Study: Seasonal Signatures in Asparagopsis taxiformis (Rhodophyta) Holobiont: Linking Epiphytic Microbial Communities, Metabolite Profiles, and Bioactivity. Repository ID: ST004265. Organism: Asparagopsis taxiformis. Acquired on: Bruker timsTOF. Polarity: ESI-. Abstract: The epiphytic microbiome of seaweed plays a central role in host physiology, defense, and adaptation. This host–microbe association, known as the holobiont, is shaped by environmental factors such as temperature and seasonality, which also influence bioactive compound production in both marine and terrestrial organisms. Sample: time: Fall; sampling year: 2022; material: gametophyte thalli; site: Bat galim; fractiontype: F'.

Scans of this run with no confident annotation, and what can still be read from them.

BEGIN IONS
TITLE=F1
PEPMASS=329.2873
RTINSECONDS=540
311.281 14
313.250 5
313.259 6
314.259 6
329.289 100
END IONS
Tentative composition C20H41OS-. This scan alone may not settle the call.

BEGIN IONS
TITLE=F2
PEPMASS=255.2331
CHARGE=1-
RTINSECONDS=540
141.814 1
237.223 1 C16H29O- loss of H2O
255.233 100 C16H31O2- precursor
END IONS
Ion formula C16H31O2-; adduct and structure open. This scan alone may not settle the call. Estimated probability 0.91.

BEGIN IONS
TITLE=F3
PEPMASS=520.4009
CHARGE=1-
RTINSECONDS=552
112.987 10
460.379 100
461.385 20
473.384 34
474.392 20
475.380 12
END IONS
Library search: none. Formula: undetermined. Precursor loses CH3NO to 475.380, C2H4O2 to 460.379.

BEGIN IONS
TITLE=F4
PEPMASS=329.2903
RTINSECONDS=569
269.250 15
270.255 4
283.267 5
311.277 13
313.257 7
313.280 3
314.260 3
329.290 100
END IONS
Tentative composition C19H38NO3-. The selected precursor is its M+1 isotope peak.

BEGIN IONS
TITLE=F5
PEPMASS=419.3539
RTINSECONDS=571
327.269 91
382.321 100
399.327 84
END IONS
Ion formula C27H47O3-; adduct and structure open. This scan alone may not settle the call.

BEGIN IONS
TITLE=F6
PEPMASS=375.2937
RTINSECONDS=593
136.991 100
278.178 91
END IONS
Tentative composition C21H43O3S-. Another ion of the same compound would help confirm this. Some main peaks are unassigned, so the spectrum may be mixed.

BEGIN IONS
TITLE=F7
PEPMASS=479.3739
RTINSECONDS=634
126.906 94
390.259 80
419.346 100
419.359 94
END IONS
Tentative composition C29H51O5-. Some main peaks are unassigned, so the spectrum may be mixed.

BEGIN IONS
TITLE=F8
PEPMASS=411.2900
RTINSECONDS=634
365.284 100 C26H37O- loss of CH2O2
366.297 11
END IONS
Ion formula C27H39O3-; adduct and structure open. This scan alone may not settle the call. Estimated probability 0.97.
